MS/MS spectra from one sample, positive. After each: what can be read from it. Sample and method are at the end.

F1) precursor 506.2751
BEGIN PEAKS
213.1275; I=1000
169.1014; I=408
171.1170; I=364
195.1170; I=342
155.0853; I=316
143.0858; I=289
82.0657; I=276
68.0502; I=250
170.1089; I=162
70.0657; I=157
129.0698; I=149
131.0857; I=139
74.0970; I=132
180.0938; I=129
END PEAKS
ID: Tentative composition C27H40NO8+. tR 230 s.
Assigned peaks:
129.0698 C10H9+
131.0857 C10H11+
143.0858 C11H11+
155.0853 C12H11+
169.1014 C13H13+
170.1089 C13H14+•
171.1170 C13H15+
180.0938 C14H12+•
195.1170 C15H15+
213.1275 C15H17O+

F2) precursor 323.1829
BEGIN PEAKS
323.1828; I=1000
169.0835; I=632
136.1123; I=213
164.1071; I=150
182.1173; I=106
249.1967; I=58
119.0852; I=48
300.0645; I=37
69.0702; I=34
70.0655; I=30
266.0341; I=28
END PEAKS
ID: By mass alone: 164.1071 C10H14NO+, 136.1123 C9H14N+, 119.0852 C9H11+, 69.0702 C5H9+. Formula: undetermined. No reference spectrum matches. tR 230 s.

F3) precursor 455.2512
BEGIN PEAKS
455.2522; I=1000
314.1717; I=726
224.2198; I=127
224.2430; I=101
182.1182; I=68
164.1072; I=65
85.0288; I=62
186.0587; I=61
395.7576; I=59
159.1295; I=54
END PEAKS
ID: By mass alone: 164.1072 C10H14NO+, 85.0288 C4H5O2+. Formula: undetermined. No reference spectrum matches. tR 231 s.

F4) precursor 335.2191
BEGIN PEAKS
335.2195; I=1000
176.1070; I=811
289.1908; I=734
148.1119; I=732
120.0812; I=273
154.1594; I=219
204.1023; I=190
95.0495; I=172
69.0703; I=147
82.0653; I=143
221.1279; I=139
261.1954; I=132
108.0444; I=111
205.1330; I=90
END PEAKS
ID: By mass alone: 154.1594 C10H20N+, 148.1119 C10H14N+, 120.0812 C8H10N+, 108.0444 C6H6NO+, 95.0495 C6H7O+, 82.0653 C5H8N+, 69.0703 C5H9+. Possible markers: 120.0812 (phenylalanine immonium). Formula: undetermined. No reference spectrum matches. tR 245 s.

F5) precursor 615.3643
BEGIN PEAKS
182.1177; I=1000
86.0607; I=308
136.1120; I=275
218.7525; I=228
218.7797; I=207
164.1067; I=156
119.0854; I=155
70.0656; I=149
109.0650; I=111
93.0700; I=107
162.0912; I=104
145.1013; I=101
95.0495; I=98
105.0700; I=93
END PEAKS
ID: Tentative composition C34H51N2O8+. tR 250 s.
Assigned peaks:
70.0656 C4H8N+
86.0607 C4H8NO+
93.0700 C7H9+
95.0495 C6H7O+
105.0700 C8H9+
109.0650 C7H9O+
119.0854 C9H11+
136.1120 C9H14N+
145.1013 C11H13+
162.0912 C10H12NO+
164.1067 C10H14NO+
182.1177 C10H16NO2+

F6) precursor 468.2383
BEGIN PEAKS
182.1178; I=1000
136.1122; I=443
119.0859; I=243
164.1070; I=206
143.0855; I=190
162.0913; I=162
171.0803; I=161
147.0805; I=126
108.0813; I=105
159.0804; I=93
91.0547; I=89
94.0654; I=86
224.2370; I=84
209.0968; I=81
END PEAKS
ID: Formula candidates: C27H34NO6+ (score 0.85, explains 93%). If C27H34NO6+: main product ions: 209.0968 C15H13O+, 182.1178 C10H16NO2+, 171.0803 C12H11O+, 164.1070 C10H14NO+, 162.0913 C10H12NO+, 159.0804 C11H11O+, 147.0805 C10H11O+, 143.0855 C11H11+, 136.1122 C9H14N+, 119.0859 C9H11+, 108.0813 C7H10N+, 94.0654 C6H8N+, 91.0547 C7H7+. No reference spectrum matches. tR 263 s.

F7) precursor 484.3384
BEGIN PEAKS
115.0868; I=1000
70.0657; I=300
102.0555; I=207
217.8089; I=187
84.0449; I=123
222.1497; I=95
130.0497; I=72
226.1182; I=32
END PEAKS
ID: Tentative composition C25H46N3O6+. tR 265 s.
Assigned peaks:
70.0657 C4H8N+
84.0449 C4H6NO+
102.0555 C4H8NO2+
115.0868 C5H11N2O+
130.0497 C5H8NO3+
222.1497 C13H20NO2+

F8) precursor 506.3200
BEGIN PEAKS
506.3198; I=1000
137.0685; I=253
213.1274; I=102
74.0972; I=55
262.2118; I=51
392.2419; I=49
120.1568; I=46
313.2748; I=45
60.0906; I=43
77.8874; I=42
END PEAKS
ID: Tentative composition C25H45N3NaO6+. This ion alone may not settle the call. tR 266 s.
Assigned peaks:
74.0972 C4H12N+
137.0685 C5H10N2NaO+
213.1274 C15H17O+
313.2748 C19H37O3+
392.2419 C20H35NNaO5+
506.3198 C25H45N3NaO6+ (precursor)

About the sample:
The study covers: Botrytis cinerea, Bacillus subtilis
Mass spectrometer: Q Exactive HF
Preparation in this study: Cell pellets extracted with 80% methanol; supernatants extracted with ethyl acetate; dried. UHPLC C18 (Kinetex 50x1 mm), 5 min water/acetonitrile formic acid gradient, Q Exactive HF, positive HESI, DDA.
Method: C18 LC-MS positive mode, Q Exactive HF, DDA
Study: Botrytis-Bacillus - Interaction
